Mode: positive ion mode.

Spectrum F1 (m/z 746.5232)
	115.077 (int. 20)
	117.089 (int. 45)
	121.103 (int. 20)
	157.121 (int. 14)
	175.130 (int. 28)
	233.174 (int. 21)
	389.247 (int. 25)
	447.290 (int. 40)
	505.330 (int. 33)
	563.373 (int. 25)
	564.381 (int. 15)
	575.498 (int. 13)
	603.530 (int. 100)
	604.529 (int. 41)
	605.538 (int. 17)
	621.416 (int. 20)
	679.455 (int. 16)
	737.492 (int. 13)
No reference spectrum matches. No formula scored well. Low-mass fragments fit 121.103 C9H13+. It comes off at 9.4 min.

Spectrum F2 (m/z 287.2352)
	109.064 (int. 35) C7H9O+
	109.101 (int. 29) C8H13+
	135.115 (int. 37)
	145.102 (int. 37) C11H13+
	146.106 (int. 28)
	157.100 (int. 50) C12H13+
	159.112 (int. 32)
	161.099 (int. 39)
	161.128 (int. 30)
	171.117 (int. 46) C13H15+
	173.133 (int. 28) C13H17+
	185.135 (int. 36) C14H17+
	197.132 (int. 44)
	201.164 (int. 35) C15H21+ (C5H10O lost)
	269.228 (int. 42) C20H29+ (H2O lost)
	271.240 (int. 34)
	285.221 (int. 100)
	287.235 (int. 90) precursor
Best ion formula, uncertain: C20H31O+. It comes off at 9.7 min.

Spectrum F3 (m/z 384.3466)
	95.085 (int. 22) C7H11+
	97.101 (int. 16) C7H13+
	100.075 (int. 23) C5H10NO+
	109.100 (int. 19) C8H13+
	111.080 (int. 18) C7H11O+
	111.117 (int. 18) C8H15+
	114.091 (int. 19) C6H12NO+
	121.100 (int. 20) C9H13+
	135.116 (int. 20) C10H15+
	139.114 (int. 16) C9H15O+
	149.132 (int. 31) C11H17+
	214.251 (int. 18) C14H32N+
	303.302 (int. 34) C22H39+ (CH7NO3 lost)
	304.311 (int. 17)
	321.314 (int. 35) C22H41O+ (CH5NO2 lost)
	338.339 (int. 76) C22H44NO+ (CH2O2 lost)
	339.343 (int. 22)
	382.440 (int. 100)
Likely formula C23H45NO3 ([M+H]+, ion C23H46NO3+). It comes off at 8.8 min.
Possible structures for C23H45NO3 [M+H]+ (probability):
23-amino-23-oxotricosanoic acid, NC(=O)CCCCCCCCCCCCCCCCCCCCCC(=O)O (19%)
none of these (81%)

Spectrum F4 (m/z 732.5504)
	108.085 (int. 22)
	137.106 (int. 20)
	166.125 (int. 18)
	175.134 (int. 18) C9H19O3+
	184.071 (int. 23) C5H15NO4P+
	195.000 (int. 26)
	313.274 (int. 19) C19H37O3+
	339.285 (int. 16)
	447.289 (int. 26) C23H44O6P+
	505.336 (int. 20)
	589.519 (int. 24) C38H69O4+
	590.521 (int. 17)
	591.530 (int. 100)
	592.536 (int. 47)
	593.544 (int. 15)
	728.992 (int. 44)
	729.499 (int. 25)
	729.537 (int. 21)
Best ion formula, uncertain: C40H79NO8P+. Class: Glycerophospholipids. It comes off at 9.1 min.

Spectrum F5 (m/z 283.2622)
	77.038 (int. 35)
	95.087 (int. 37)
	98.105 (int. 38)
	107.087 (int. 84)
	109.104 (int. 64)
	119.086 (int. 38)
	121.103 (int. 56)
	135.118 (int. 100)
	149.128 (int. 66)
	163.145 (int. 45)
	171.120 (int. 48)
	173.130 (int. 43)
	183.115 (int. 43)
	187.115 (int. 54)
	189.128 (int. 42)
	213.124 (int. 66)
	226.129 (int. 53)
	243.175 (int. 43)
Best ion formula, uncertain: C18H35O2+. Some main peaks are unassigned, so the spectrum may be mixed. It comes off at 8.1 min.

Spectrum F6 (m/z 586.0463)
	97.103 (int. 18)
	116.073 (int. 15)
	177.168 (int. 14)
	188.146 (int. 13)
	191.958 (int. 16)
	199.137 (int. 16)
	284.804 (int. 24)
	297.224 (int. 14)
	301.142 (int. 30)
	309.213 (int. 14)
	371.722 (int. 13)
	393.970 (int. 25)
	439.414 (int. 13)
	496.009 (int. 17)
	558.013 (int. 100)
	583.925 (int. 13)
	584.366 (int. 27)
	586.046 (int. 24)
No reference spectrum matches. No formula scored well. Losses from the precursor: C2H4 to 558.013. Low-mass fragments fit 97.103 C7H13+. It comes off at 8.5 min.

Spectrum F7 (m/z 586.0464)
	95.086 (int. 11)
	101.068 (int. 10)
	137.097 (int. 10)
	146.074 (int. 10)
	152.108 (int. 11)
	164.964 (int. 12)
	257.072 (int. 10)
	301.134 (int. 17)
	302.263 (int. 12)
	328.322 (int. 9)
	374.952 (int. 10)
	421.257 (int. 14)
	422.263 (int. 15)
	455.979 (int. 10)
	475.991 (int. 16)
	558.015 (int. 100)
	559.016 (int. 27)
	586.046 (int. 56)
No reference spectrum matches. No formula scored well. Losses from the precursor: C2H4 to 558.015. Low-mass fragments fit 95.086 C7H11+. It comes off at 8.7 min.

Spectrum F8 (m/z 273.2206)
	97.065 (int. 34) C6H9O+
	105.071 (int. 17) C8H9+
	111.080 (int. 33) C7H11O+
	117.071 (int. 16) C9H9+
	131.084 (int. 17) C10H11+
	133.103 (int. 15) C10H13+
	135.081 (int. 20) C9H11O+
	135.116 (int. 19) C10H15+
	143.086 (int. 18) C11H11+
	145.101 (int. 28) C11H13+
	149.096 (int. 19) C10H13O+
	161.137 (int. 15)
	163.113 (int. 29) C11H15O+
	189.126 (int. 18) C13H17O+ (C6H12 lost)
	189.163 (int. 19) C14H21+ (C5H8O lost)
	201.164 (int. 51) C15H21+ (C4H8O lost)
	258.197 (int. 22)
	273.221 (int. 100) precursor
Best ion formula, uncertain: C19H29O+. It comes off at 8.3 min.

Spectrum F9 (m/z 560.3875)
	179.075 (int. 8)
	190.118 (int. 9)
	234.113 (int. 9)
	236.128 (int. 12)
	237.130 (int. 10) C17H17O+
	254.136 (int. 16)
	255.139 (int. 9) C17H19O2+
	276.120 (int. 8) C13H19NNaO4+
	283.202 (int. 7) C18H28NaO+
	363.171 (int. 9)
	388.246 (int. 14) C21H35NNaO4+
	389.254 (int. 8)
	448.263 (int. 20) C23H39NNaO6+
	449.265 (int. 10)
	500.366 (int. 25) C29H51NNaO4+ (C2H4O2 lost)
	557.428 (int. 11)
	558.431 (int. 9)
	560.388 (int. 100) precursor
Likely formula C31H55NO6 ([M+Na]+, ion C31H55NNaO6+). A better scan would help confirm this. It comes off at 9.4 min.

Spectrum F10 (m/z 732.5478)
	95.084 (int. 12) C7H11+
	107.100 (int. 13)
	108.084 (int. 13)
	175.128 (int. 15)
	184.073 (int. 11) C5H15NO4P+
	233.187 (int. 11)
	254.270 (int. 11)
	265.252 (int. 19) C18H33O+
	308.291 (int. 15)
	321.271 (int. 10)
	357.177 (int. 11)
	589.518 (int. 13)
	591.531 (int. 100) C38H71O4+
	592.532 (int. 59) C37H70NO4+
	593.531 (int. 12) C34H74O5P+
	604.451 (int. 13)
	671.715 (int. 11)
	730.502 (int. 11)
Best ion formula, uncertain: C40H79NO8P+. Class: Glycerophospholipids. It comes off at 10.0 min.

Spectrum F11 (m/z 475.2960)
	147.118 (int. 4)
	175.016 (int. 3)
	251.047 (int. 96)
	252.049 (int. 14)
	253.052 (int. 2)
	269.057 (int. 2)
	307.109 (int. 100) C16H20O4P+
	308.112 (int. 14)
	309.114 (int. 2)
	363.171 (int. 89) C20H28O4P+
	364.174 (int. 17)
	365.177 (int. 4)
	419.234 (int. 7) C24H36O4P+ (C4H8 lost)
Tentatively bis(2,4-ditert-butylphenyl) hydrogen phosphate, CC(C)(C)c1ccc(OP(=O)(O)Oc2ccc(C(C)(C)C)cc2C(C)(C)C)c(C(C)(C)C)c1 (C28H43O4P, [M+H]+). Class: Organic phosphoric acids and derivatives. It comes off at 8.1 min.
Possible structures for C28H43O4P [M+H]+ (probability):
bis(2,4-ditert-butylphenyl) hydrogen phosphate, CC(C)(C)c1ccc(OP(=O)(O)Oc2ccc(C(C)(C)C)cc2C(C)(C)C)c(C(C)(C)C)c1 (57%)
none of these (43%)

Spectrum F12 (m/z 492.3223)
	167.073 (int. 2)
	183.065 (int. 2)
	185.080 (int. 3)
	251.046 (int. 37)
	252.049 (int. 5)
	307.109 (int. 81) C16H20O4P+
	308.114 (int. 11)
	309.113 (int. 3)
	327.226 (int. 3)
	363.171 (int. 100) C20H28O4P+
	364.173 (int. 23)
	365.177 (int. 4)
	419.232 (int. 24) C24H36O4P+ (C4H11N lost)
	420.235 (int. 5)
	421.245 (int. 2)
	475.298 (int. 4) C28H44O4P+ (NH3 lost)
Tentatively bis(2,4-ditert-butylphenyl) hydrogen phosphate, CC(C)(C)c1ccc(OP(=O)(O)Oc2ccc(C(C)(C)C)cc2C(C)(C)C)c(C(C)(C)C)c1 (C28H43O4P, [M+NH4]+). Class: Organic phosphoric acids and derivatives. It comes off at 8.1 min.
Possible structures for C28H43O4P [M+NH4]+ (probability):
bis(2,4-ditert-butylphenyl) hydrogen phosphate, CC(C)(C)c1ccc(OP(=O)(O)Oc2ccc(C(C)(C)C)cc2C(C)(C)C)c(C(C)(C)C)c1 (62%)
bis(2,6-ditert-butylphenyl) hydrogen phosphate, CC(C)(C)c1cccc(C(C)(C)C)c1OP(=O)(O)Oc1c(C(C)(C)C)cccc1C(C)(C)C (4%)
bis(3,5-ditert-butylphenyl) hydrogen phosphate, CC(C)(C)c1cc(OP(=O)(O)Oc2cc(C(C)(C)C)cc(C(C)(C)C)c2)cc(C(C)(C)C)c1 (3%)
none of these (31%)

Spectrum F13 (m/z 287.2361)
	105.071 (int. 17) C8H9+
	107.085 (int. 18) C8H11+
	119.084 (int. 27) C9H11+
	133.100 (int. 16) C10H13+
	135.078 (int. 17)
	147.115 (int. 27) C11H15+
	157.100 (int. 21) C12H13+
	159.118 (int. 16) C12H15+
	161.096 (int. 19) C11H13O+
	161.129 (int. 17)
	171.114 (int. 42)
	175.149 (int. 21) C13H19+
	187.149 (int. 15) C14H19+
	199.148 (int. 22) C15H19+ (C5H12O lost)
	213.163 (int. 31) C16H21+ (C4H10O lost)
	269.225 (int. 16) C20H29+ (H2O lost)
	285.219 (int. 34)
	287.236 (int. 100) precursor
Ion formula C20H31O+; adduct and structure open. It comes off at 8.1 min.

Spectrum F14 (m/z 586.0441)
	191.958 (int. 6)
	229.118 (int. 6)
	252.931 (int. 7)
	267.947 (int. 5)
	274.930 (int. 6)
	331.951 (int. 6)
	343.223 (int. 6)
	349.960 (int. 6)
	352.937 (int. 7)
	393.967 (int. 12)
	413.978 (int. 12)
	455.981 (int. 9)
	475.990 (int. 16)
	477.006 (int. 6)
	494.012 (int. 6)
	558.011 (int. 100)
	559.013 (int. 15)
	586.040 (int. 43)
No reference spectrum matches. No formula scored well. Losses from the precursor: C2H4 to 558.011. It comes off at 9.8 min.

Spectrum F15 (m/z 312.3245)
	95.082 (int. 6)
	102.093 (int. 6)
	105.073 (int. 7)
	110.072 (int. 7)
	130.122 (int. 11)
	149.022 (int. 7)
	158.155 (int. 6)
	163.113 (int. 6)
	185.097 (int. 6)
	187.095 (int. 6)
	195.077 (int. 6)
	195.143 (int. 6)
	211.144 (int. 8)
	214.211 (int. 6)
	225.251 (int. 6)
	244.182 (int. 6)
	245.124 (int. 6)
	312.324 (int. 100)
Best ion formula, uncertain: C20H42NO+. A better scan would help confirm this. It comes off at 9.6 min.

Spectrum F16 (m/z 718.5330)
	80.057 (int. 12)
	97.105 (int. 17)
	107.088 (int. 14)
	109.102 (int. 27) C8H13+
	121.103 (int. 15) C9H13+
	135.118 (int. 23) C10H15+
	190.896 (int. 15)
	195.001 (int. 62)
	208.228 (int. 15)
	251.234 (int. 13)
	325.272 (int. 14) C20H37O3+
	577.513 (int. 100)
	578.519 (int. 53)
	579.525 (int. 12)
	584.523 (int. 13)
	592.664 (int. 12)
	622.051 (int. 15)
	670.927 (int. 14)
Best ion formula, uncertain: C39H77NO8P+. It comes off at 10.0 min.

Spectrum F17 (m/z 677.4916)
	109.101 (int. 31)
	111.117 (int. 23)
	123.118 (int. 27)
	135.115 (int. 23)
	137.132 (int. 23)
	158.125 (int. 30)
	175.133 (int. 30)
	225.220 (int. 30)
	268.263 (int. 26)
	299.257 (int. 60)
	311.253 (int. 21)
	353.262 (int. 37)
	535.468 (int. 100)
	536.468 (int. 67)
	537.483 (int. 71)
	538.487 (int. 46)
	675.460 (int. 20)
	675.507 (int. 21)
Tentatively the lipid PE 31:1 (C36H70NO8P, [M+H]+). What was isolated is the M+1 isotope of that ion. It comes off at 9.0 min.

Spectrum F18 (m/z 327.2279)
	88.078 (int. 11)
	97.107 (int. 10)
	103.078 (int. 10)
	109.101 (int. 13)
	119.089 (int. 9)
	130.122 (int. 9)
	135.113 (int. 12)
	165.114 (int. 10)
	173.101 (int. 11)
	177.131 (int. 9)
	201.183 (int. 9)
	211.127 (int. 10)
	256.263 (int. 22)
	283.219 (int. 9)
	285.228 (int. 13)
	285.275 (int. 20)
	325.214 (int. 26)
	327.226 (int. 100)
Best ion formula, uncertain: C20H32NaO2+. Another ion of the same compound would help confirm this. It comes off at 9.4 min.

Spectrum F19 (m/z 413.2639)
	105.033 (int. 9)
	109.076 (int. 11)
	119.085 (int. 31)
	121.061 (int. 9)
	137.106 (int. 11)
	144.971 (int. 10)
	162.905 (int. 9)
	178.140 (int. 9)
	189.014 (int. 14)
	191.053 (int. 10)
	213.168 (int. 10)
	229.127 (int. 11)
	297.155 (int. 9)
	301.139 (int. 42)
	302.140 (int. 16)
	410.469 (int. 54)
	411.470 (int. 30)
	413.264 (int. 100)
Ion formula C24H38NaO4+; adduct and structure open. A better scan would help confirm this. It comes off at 9.5 min.

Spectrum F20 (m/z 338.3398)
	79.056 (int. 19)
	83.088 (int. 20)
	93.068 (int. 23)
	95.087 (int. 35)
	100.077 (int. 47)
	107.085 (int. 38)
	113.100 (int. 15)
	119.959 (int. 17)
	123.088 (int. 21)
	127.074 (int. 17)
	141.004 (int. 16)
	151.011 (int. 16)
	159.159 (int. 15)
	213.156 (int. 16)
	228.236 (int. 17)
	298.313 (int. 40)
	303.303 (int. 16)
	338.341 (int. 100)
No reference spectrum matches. Formula candidates: C22H44NO+ (score 0.38, explains 47%). Losses from the precursor: H2O + NH3 to 303.303. Low-mass fragments fit 95.087 C7H11+, 83.088 C6H11+, 79.056 C6H7+. It comes off at 10.0 min.

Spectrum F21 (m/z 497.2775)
	63.007 (int. 2)
	89.061 (int. 4)
	133.085 (int. 4)
	166.086 (int. 2)
	167.082 (int. 2)
	168.038 (int. 2)
	177.110 (int. 2)
	195.124 (int. 3)
	283.175 (int. 3)
	309.121 (int. 2) C14H23NaO4P+
	365.175 (int. 3)
	366.188 (int. 2)
	385.152 (int. 5) C20H27NaO4P+
	400.053 (int. 2)
	441.214 (int. 32) C24H35NaO4P+ (C4H8 lost)
	442.217 (int. 7)
	443.224 (int. 2)
	497.277 (int. 100) precursor
Tentatively bis(2,4-ditert-butylphenyl) hydrogen phosphate, CC(C)(C)c1ccc(OP(=O)(O)Oc2ccc(C(C)(C)C)cc2C(C)(C)C)c(C(C)(C)C)c1 (C28H43O4P, [M+Na]+). Class: Organic phosphoric acids and derivatives. Another ion of the same compound would help confirm this. It comes off at 8.1 min.

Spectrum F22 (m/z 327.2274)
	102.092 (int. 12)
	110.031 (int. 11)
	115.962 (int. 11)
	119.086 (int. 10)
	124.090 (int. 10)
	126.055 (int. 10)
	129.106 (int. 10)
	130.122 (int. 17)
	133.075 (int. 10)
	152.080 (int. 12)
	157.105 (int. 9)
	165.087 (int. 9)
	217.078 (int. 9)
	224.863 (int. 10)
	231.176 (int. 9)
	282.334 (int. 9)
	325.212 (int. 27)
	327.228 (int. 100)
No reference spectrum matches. Formula candidates: C17H31N2O4+ (score 0.27, explains 63%). It comes off at 8.8 min.

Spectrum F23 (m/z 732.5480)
	95.087 (int. 10) C7H11+
	97.102 (int. 8) C7H13+
	108.084 (int. 17)
	163.150 (int. 9)
	195.003 (int. 11) C5H8O6P+
	265.246 (int. 11)
	308.287 (int. 10)
	313.270 (int. 9)
	390.264 (int. 9) C23H36NO4+
	429.260 (int. 10) C19H42O8P+
	505.322 (int. 10)
	563.376 (int. 9) C29H56O8P+
	584.898 (int. 9)
	589.514 (int. 17)
	591.529 (int. 100)
	592.533 (int. 36)
	593.541 (int. 15)
	732.552 (int. 10) precursor
Probably PE 35:1, C40H78NO8P, as [M+H]+. It comes off at 9.9 min.

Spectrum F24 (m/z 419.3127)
	111.116 (int. 9) C8H15+
	119.088 (int. 8)
	135.038 (int. 8)
	146.909 (int. 9)
	149.022 (int. 100) C8H5O3+
	149.130 (int. 9)
	150.026 (int. 11)
	176.956 (int. 9)
	198.131 (int. 8)
	221.061 (int. 9)
	256.122 (int. 8)
	278.169 (int. 10)
	281.152 (int. 8)
	282.828 (int. 8)
	287.235 (int. 8) C20H31O+
	357.218 (int. 9)
	365.239 (int. 10)
	417.326 (int. 15)
Best ion formula, uncertain: C26H43O4+. A better scan would help confirm this. It comes off at 9.9 min.

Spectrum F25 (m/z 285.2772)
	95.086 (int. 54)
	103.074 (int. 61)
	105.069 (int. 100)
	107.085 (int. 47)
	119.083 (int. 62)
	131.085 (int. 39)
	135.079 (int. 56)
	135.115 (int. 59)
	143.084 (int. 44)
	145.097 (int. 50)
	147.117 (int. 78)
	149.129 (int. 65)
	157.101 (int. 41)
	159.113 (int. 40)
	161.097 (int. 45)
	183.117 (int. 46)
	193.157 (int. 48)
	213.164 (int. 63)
Best ion formula, uncertain: C18H37O2+. Some main peaks are unassigned, so the spectrum may be mixed. It comes off at 9.3 min.

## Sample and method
Source given for the study: environmental samples
Acquired on: maXis
Study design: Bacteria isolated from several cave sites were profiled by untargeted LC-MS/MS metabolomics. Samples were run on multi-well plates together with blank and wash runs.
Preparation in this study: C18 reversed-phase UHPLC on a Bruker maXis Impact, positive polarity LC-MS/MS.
Material: bacterial isolate
Setting: cave
Study: Cave Bacteria Metabolic Profiling
Accession: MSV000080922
